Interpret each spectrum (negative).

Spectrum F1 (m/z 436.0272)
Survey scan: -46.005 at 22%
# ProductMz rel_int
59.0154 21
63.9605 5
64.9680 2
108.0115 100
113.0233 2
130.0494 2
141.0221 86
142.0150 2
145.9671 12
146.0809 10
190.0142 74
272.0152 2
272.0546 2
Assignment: Formula candidates: C19H15ClNO7S- (score 0.12, explains 83%). By mass alone: 146.0809 C6H12NO3-. It comes off at 5.5 min.

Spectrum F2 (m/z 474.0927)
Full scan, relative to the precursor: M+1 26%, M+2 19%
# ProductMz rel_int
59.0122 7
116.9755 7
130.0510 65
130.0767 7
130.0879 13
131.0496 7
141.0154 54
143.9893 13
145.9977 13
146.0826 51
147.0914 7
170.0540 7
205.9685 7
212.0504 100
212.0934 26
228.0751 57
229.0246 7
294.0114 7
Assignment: Formula candidates: C24H16N3O8- (score 0.09, explains 87%). By mass alone: 146.0826 C6H12NO3-, 130.0510 C5H8NO3-. It comes off at 5.5 min.

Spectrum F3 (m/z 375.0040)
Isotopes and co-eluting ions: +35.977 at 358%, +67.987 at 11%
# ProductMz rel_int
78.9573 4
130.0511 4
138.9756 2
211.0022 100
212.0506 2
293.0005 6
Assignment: Formula candidates: C13H12ClN2O7S- (score 0.10, explains 87%). It comes off at 5.5 min.

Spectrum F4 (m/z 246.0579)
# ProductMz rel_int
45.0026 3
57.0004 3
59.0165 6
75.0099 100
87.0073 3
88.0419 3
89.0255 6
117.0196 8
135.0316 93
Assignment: Formula candidates: C13H9FNO3- (score 0.18, explains 76%). By mass alone: 75.0099 C2H3O3-. It comes off at 5.6 min.

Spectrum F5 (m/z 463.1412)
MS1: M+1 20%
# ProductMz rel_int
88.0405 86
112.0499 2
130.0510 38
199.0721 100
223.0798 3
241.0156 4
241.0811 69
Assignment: By mass alone: 130.0510 C5H8NO3-, 88.0405 C3H6NO2-. It comes off at 5.6 min.

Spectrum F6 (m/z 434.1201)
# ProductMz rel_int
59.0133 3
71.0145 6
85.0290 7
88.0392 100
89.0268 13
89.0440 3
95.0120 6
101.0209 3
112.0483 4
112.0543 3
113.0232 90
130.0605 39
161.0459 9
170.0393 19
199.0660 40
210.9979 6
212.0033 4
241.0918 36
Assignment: By mass alone: 88.0392 C3H6NO2-, 71.0145 C3H3O2-. It comes off at 5.6 min.

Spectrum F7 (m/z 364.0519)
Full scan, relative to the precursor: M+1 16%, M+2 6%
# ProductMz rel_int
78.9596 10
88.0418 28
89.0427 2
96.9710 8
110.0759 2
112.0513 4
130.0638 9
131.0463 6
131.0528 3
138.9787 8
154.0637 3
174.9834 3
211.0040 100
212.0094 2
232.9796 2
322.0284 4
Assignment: Formula candidates: C16H15ClN3O3S- (score 0.21, explains 95%). By mass alone: 88.0418 C3H6NO2-. It comes off at 5.6 min.

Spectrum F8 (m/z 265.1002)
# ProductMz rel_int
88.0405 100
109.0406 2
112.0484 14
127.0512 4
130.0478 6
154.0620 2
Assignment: Formula candidates: C13H17N2O2S- (score 0.25, explains 63%). By mass alone: 88.0405 C3H6NO2-. It comes off at 5.6 min.

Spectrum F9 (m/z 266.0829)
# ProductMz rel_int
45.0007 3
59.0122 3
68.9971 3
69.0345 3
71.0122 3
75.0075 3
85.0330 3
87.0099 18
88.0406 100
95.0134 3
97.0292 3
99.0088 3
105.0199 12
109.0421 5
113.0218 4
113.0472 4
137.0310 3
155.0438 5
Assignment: By mass alone: 88.0406 C3H6NO2-, 87.0099 C3H3O3-. The spectrum may be mixed. It comes off at 5.6 min.

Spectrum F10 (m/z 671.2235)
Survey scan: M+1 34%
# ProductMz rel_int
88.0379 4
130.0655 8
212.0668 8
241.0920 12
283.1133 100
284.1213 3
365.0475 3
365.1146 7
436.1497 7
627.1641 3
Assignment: Formula candidates: C24H39N4O18- (score 0.12, explains 97%). It comes off at 5.6 min.

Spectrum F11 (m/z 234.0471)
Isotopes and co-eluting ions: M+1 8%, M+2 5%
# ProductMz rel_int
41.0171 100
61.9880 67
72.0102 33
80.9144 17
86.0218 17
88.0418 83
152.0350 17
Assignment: By mass alone: 88.0418 C3H6NO2-, 72.0102 C2H2NO2-. It comes off at 5.6 min.

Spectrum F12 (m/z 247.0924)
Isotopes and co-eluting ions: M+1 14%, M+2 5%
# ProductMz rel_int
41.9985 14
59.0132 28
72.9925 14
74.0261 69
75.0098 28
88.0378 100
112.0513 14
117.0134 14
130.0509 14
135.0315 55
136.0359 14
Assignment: Likely formula C9H16N2O6 ([M-H]-, ion C9H15N2O6-). It comes off at 5.6 min.
Peaks:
- m/z 41.9985 CNO-
- m/z 59.0132 C2H3O2-
- m/z 72.9925 C2HO3-
- m/z 74.0261 C2H4NO2-
- m/z 75.0098 C2H3O3-
- m/z 130.0509 C5H8NO3-
Candidates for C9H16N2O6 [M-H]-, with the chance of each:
- 2-[2-[bis(carboxymethyl)amino]ethyl-methylamino]acetic acid, CN(CCN(CC(=O)O)CC(=O)O)CC(=O)O, p=46%
- not listed, p=54%

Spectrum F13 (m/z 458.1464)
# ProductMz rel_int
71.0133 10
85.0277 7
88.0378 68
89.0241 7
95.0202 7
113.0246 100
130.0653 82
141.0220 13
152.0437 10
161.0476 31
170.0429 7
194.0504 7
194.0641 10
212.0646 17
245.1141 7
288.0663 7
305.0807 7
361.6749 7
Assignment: By mass alone: 113.0246 C5H5O3-, 89.0241 C3H5O3-, 71.0133 C3H3O2-. Often a marker: 113.0246 (hexuronic acid or hexose fragment); isomers are possible. It comes off at 5.6 min.

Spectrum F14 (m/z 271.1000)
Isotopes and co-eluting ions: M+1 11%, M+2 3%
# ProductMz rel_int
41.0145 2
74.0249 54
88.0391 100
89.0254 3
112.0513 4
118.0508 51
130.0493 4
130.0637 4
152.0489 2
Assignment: By mass alone: 118.0508 C4H8NO3-, 88.0391 C3H6NO2-. It comes off at 5.7 min.

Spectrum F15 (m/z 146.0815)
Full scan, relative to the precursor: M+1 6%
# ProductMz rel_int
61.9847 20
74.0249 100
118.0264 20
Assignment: Likely formula C6H13NO3 ([M-H]-, ion C6H12NO3-). It comes off at 5.7 min.
Peaks:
- m/z 74.0249 C2H4NO2- (C4H8O lost)
Candidates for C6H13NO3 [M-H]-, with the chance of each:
- CC(C)C(O)C(N)C(=O)O, p=24%
- not listed, p=76%

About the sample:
Sample origin: Homo sapiens
Mass spectrometer: ABI Sciex 6600 TripleTOF
Strain: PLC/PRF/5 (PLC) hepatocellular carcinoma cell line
Genotype: wild type
Material: Cultured cells
Sample: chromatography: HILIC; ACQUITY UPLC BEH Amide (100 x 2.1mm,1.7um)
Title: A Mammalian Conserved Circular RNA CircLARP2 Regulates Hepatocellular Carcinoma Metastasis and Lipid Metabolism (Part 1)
